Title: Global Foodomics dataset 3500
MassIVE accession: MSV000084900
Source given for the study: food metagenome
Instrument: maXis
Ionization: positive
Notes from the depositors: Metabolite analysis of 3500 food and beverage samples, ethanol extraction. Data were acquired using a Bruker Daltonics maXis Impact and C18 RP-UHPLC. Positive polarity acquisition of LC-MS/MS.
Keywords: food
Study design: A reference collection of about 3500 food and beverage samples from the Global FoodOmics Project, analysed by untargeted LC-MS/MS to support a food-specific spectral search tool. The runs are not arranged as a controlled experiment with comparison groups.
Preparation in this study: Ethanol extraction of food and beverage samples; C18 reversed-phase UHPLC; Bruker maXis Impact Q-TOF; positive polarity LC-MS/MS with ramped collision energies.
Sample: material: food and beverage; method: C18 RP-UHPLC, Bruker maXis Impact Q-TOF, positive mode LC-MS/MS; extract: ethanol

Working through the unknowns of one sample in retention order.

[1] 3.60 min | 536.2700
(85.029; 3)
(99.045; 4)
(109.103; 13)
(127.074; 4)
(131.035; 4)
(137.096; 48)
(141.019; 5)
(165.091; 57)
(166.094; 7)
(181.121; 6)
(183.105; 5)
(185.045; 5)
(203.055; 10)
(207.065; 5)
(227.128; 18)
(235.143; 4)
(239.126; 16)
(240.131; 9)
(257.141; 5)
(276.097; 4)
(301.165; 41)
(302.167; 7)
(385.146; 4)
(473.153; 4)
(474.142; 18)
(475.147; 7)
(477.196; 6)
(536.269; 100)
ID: Precursor loses C3H9N to 477.196. Fragments with one fitting formula: 165.091 C10H13O2+, 141.019 C6H5O4+, 137.096 C9H13O+, 99.045 C5H7O2+.

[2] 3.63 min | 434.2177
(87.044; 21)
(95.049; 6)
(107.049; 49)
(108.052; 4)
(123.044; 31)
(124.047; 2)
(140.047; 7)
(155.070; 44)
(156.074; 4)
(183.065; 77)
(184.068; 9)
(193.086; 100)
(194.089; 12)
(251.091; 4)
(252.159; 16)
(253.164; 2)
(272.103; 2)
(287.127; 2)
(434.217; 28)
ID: Fragments with one fitting formula: 155.070 C8H11O3+, 123.044 C7H7O2+, 107.049 C7H7O+, 95.049 C6H7O+, 87.044 C4H7O2+.

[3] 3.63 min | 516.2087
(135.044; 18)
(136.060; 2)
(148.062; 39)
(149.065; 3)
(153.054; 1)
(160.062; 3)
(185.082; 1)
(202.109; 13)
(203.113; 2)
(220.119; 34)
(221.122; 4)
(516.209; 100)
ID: Fragments with one fitting formula: 160.062 C7H6N5+, 148.062 C6H6N5+.

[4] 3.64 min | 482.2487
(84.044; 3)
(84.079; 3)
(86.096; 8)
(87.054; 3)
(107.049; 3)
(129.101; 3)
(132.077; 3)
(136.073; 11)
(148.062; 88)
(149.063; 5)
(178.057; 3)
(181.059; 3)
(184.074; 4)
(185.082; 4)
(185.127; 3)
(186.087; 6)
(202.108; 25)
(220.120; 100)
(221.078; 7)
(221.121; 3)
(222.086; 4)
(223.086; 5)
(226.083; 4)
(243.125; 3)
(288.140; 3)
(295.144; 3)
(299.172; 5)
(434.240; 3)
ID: Fragments with one fitting formula: 148.062 C6H6N5+, 86.096 C5H12N+.

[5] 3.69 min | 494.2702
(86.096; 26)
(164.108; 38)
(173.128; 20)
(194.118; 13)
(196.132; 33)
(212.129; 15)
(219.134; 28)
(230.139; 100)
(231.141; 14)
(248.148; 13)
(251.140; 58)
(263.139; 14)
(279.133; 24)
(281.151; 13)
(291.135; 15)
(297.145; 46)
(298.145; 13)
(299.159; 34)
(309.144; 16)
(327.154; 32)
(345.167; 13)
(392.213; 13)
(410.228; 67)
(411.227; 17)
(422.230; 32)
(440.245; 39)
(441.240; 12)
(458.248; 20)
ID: Precursor loses 2 H2O to 458.248. Fragments with one fitting formula: 173.128 C8H17N2O2+, 86.096 C5H12N+.

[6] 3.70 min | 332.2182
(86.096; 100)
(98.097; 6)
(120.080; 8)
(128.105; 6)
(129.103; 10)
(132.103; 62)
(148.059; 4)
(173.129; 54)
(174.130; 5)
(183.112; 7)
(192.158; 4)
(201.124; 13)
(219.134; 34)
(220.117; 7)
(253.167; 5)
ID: [M+H]+ of C15H29N3O5; a weak lead is Leu-Ser-Ile, CCC(C)C(NC(=O)C(CO)NC(=O)C(N)CC(C)C)C(=O)O or something close to it. Confidence 0.51.
Chance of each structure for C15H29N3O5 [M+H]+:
- Ile-Ser-Ile, CCC(C)C(N)C(=O)NC(CO)C(=O)NC(C(=O)O)C(C)CC 11%
- Leu-Ser-Leu, CC(C)CC(N)C(=O)NC(CO)C(=O)NC(CC(C)C)C(=O)O 6%
- Ile-Ser-Leu, CCC(C)C(N)C(=O)NC(CO)C(=O)NC(CC(C)C)C(=O)O 4%
- Leu-Ser-Ile, CCC(C)C(NC(=O)C(CO)NC(=O)C(N)CC(C)C)C(=O)O 4%
- other 75%
Assigned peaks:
- 86.096 = C5H12N+
- 98.097 = C6H12N+
- 120.080 = C8H10N+
- 129.103 = C6H13N2O+
- 132.103 = C6H14NO2+
- 173.129 = C8H17N2O2+
- 183.112 = C9H15N2O2+
- 201.124 = C9H17N2O3+
- 219.134 = C9H19N2O4+
- 220.117 = C9H18NO5+

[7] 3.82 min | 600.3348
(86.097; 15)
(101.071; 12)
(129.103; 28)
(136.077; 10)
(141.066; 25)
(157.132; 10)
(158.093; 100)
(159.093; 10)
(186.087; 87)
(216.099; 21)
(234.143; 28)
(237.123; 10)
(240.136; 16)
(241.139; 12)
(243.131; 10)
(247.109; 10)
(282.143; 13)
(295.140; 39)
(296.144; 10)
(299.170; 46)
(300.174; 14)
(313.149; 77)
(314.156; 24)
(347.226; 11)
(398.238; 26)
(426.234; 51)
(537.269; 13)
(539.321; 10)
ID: Ion formula probably C26H46N7O9+. This spectrum alone may not be enough to confirm it. Confidence 0.62.
Assigned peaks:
- 86.097 = C5H12N+
- 101.071 = C4H9N2O+
- 129.103 = C6H13N2O+
- 141.066 = C6H9N2O2+
- 158.093 = C6H12N3O2+
- 186.087 = C7H12N3O3+
- 216.099 = C9H10N7+
- 237.123 = C12H17N2O3+
- 240.136 = C13H20O4+•
- 241.139 = C8H21N2O6+
- 295.140 = C13H19N4O4+
- 299.170 = C12H27O8+
- 313.149 = C12H25O9+
- 398.238 = C17H36NO9+
- 426.234 = C19H32N5O6+

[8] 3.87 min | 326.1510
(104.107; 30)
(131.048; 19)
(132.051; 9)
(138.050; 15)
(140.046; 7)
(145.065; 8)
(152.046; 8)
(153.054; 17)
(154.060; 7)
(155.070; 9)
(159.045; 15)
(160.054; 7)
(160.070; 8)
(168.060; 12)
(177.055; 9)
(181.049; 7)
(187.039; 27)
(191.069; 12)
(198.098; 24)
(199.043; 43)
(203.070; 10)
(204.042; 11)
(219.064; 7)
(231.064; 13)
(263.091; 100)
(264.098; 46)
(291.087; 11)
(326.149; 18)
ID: Fragments with one fitting formula: 155.070 C8H11O3+, 153.054 C8H9O3+, 104.107 C5H14NO+.

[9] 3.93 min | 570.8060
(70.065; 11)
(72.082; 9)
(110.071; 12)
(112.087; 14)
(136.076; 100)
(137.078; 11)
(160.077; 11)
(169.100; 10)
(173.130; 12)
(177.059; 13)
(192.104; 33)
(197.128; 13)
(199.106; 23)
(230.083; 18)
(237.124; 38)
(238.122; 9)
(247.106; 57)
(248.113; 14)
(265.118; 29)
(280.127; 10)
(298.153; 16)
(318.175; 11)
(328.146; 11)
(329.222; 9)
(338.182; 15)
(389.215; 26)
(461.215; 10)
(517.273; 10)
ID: Fragments with one fitting formula: 136.076 C8H10NO+, 112.087 C5H10N3+, 110.071 C5H8N3+, 70.065 C4H8N+.

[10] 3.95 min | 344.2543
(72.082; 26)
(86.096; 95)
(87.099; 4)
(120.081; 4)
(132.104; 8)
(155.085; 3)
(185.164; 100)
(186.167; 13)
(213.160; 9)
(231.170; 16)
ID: [M+H]+ of C17H33N3O4; a weak lead is Val-Leu-Ile, CCC(C)C(NC(=O)C(CC(C)C)NC(=O)C(N)C(C)C)C(=O)O or something close to it. Confidence 0.52.
Chance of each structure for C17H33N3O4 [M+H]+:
- Val-Ile-Ile, CCC(C)C(NC(=O)C(NC(=O)C(N)C(C)C)C(C)CC)C(=O)O 6%
- Val-Ile-Leu, CCC(C)C(NC(=O)C(N)C(C)C)C(=O)NC(CC(C)C)C(=O)O 4%
- Val-Leu-Ile, CCC(C)C(NC(=O)C(CC(C)C)NC(=O)C(N)C(C)C)C(=O)O 3%
- other 87%
Assigned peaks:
- 72.082 = C4H10N+
- 86.096 = C5H12N+
- 185.164 = C10H21N2O+
- 213.160 = C11H21N2O2+
- 231.170 = C11H23N2O3+

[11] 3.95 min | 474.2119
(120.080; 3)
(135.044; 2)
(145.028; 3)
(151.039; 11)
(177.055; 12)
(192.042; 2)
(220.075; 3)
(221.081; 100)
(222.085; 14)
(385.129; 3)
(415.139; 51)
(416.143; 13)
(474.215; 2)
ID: Ion formula probably C25H32NO8+. Confidence 0.84.
Assigned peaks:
- 151.039 = C8H7O3+
- 177.055 = C10H9O3+
- 221.081 = C12H13O4+
- 415.139 = C22H23O8+ (loss of C3H9N)
- 474.215 = C25H32NO8+ precursor

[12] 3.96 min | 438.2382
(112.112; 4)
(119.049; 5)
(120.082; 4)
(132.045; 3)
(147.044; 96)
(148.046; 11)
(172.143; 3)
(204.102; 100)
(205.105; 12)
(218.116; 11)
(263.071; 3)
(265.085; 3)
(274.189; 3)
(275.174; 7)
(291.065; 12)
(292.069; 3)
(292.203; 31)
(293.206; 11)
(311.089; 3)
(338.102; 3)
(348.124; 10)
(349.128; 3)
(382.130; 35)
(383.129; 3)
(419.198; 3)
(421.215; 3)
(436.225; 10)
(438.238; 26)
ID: [M+H]+ of C25H31N3O4, probably Dicoumaroyl Spermidine, O=C(C=Cc1ccc(O)cc1)NCCCCNCCCNC(=O)C=Cc1ccc(O)cc1. Confidence 0.74.
Chance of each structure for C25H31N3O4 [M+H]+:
- Dicoumaroyl Spermidine, O=C(C=Cc1ccc(O)cc1)NCCCCNCCCNC(=O)C=Cc1ccc(O)cc1 74%
- O=C1CC(c2ccc(O)cc2)NCCCN(C(=O)C=Cc2ccc(O)cc2)CCCCN1 7%
- other 19%
Assigned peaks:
- 119.049 = C8H7O+
- 120.082 = C8H10N+
- 147.044 = C9H7O2+ coumaroyl acylium
- 204.102 = C12H14NO2+
- 292.203 = C16H26N3O2+
- 438.238 = C25H32N3O4+ precursor

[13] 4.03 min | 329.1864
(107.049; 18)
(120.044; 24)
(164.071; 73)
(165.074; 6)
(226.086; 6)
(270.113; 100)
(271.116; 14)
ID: Likely formula C19H25N2O3 ([M]+, ion C19H25N2O3+). Confidence 0.87.
Chance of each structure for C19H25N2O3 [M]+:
- C[N+](C)(C)CCOC(=O)c1ccc(NCc2ccccc2O)cc1 (in silico) 21%
- other 79%
Assigned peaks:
- 107.049 = C7H7O+
- 120.044 = C7H6NO+
- 164.071 = C9H10NO2+
- 226.086 = C14H12NO2+
- 270.113 = C16H16NO3+ (loss of C3H9N)

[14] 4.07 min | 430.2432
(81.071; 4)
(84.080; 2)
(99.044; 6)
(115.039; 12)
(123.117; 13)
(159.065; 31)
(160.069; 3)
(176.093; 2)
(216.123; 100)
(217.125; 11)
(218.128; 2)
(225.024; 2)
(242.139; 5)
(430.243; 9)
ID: [M+H]+ of C21H35NO8, probably COC(=O)CCC(=O)OCCN1C(C)(C)CC(OC(=O)CCC(=O)OC)CC1(C)C. Confidence 0.78.
Chance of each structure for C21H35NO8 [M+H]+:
- COC(=O)CCC(=O)OCCN1C(C)(C)CC(OC(=O)CCC(=O)OC)CC1(C)C 78%
- other 22%
Assigned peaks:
- 99.044 = C5H7O2+
- 115.039 = C5H7O3+
- 123.117 = C9H15+
- 159.065 = C7H11O4+
- 216.123 = C10H18NO4+
- 242.139 = C12H20NO4+
- 430.243 = C21H36NO8+ precursor

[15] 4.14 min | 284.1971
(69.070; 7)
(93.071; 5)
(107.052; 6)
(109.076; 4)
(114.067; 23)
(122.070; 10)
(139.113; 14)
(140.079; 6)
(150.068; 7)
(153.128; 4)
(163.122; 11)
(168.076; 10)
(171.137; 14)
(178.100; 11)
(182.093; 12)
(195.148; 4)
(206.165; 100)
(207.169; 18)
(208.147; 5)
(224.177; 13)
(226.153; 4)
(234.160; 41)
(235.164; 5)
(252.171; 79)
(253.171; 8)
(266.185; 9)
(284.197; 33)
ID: Likely formula C14H25N3O3 ([M+H]+, ion C14H26N3O3+). Confidence 0.74.
Assigned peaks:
- 69.070 = C5H9+
- 109.076 = C6H9N2+
- 122.070 = C6H8N3+
- 168.076 = C7H10N3O2+
- 171.137 = C10H19O2+
- 178.100 = C11H14O2+•
- 182.093 = C8H12N3O2+
- 206.165 = C12H20N3+ (loss of C2H6O3)
- 234.160 = C13H20N3O+ (loss of CH6O2)
- 252.171 = C13H22N3O2+ (loss of CH4O)
- 266.185 = C14H24N3O2+ (loss of H2O)
- 284.197 = C14H26N3O3+ precursor

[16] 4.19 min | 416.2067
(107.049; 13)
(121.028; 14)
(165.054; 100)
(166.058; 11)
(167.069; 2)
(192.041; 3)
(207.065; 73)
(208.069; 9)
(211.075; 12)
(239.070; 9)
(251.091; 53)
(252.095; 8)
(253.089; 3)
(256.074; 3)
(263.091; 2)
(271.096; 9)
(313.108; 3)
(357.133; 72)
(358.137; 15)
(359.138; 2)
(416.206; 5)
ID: Ion formula probably C23H30NO6+. Confidence 0.55.
Assigned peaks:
- 107.049 = C7H7O+
- 121.028 = C7H5O2+
- 165.054 = C9H9O3+
- 207.065 = C11H11O4+
- 211.075 = C14H11O2+
- 239.070 = C15H11O3+
- 251.091 = C13H15O5+
- 271.096 = C16H15O4+
- 357.133 = C20H21O6+ (loss of C3H9N)
- 416.206 = C23H30NO6+ precursor

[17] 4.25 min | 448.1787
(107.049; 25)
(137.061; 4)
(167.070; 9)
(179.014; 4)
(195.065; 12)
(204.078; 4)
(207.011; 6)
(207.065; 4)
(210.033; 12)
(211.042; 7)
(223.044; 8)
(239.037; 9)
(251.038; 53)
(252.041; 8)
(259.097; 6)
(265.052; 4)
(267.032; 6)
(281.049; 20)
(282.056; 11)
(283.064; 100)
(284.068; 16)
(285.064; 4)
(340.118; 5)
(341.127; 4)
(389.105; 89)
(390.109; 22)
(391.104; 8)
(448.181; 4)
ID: Ion formula probably C23H30NO6S+. Confidence 0.66.
Chance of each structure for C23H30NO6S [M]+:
- COc1cc(C=C(SCc2ccc(O)cc2)C(=O)OCC[N+](C)(C)C)cc(OC)c1O (in silico) 15%
- other 85%
Assigned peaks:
- 107.049 = C7H7O+
- 167.070 = C9H11O3+
- 195.065 = C10H11O4+
- 207.011 = C10H7O3S+
- 207.065 = C11H11O4+
- 211.042 = C10H11O3S+
- 239.037 = C11H11O4S+
- 251.038 = C12H11O4S+
- 259.097 = C15H15O4+
- 267.032 = C12H11O5S+
- 281.049 = C13H13O5S+
- 282.056 = C13H14O5S+•
- 283.064 = C13H15O5S+
- 340.118 = C19H18NO5+
- 389.105 = C20H21O6S+ (loss of C3H9N)
- 448.181 = C23H30NO6S+ precursor

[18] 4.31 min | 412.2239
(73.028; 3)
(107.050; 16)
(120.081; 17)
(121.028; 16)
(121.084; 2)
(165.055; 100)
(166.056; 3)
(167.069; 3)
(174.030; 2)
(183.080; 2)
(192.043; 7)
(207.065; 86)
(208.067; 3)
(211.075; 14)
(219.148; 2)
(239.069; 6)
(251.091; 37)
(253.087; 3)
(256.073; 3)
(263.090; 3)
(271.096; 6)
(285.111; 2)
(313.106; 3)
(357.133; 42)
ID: Fragments with one fitting formula: 120.081 C8H10N+, 107.050 C7H7O+.

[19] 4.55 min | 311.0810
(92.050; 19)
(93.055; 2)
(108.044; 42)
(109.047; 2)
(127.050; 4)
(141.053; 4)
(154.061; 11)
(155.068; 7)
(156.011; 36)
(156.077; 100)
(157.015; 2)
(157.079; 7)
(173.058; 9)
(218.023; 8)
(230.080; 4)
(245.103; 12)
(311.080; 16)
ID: [M+H]+ of C12H14N4O4S, probably Sulfadimethoxine, COc1cc(NS(=O)(=O)c2ccc(N)cc2)nc(OC)n1. Likely class: Benzene and substituted derivatives. Confidence 0.79.
Chance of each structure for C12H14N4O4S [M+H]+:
- Sulfadimethoxine, COc1cc(NS(=O)(=O)c2ccc(N)cc2)nc(OC)n1 79%
- sulphamoprine, COc1cc(OC)nc(NS(=O)(=O)c2ccc(N)cc2)n1 9%
- Sulfadoxine, COc1ncnc(NS(=O)(=O)c2ccc(N)cc2)c1OC 5%
- other 7%
Assigned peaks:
- 92.050 = C6H6N+
- 108.044 = C6H6NO+
- 154.061 = C6H8N3O2+
- 156.011 = C6H6NO2S+
- 156.077 = C6H10N3O2+
- 218.023 = C6H8N3O4S+ (loss of C6H7N)
- 245.103 = C12H13N4O2+ (loss of H2O2S)
- 311.080 = C12H15N4O4S+ precursor
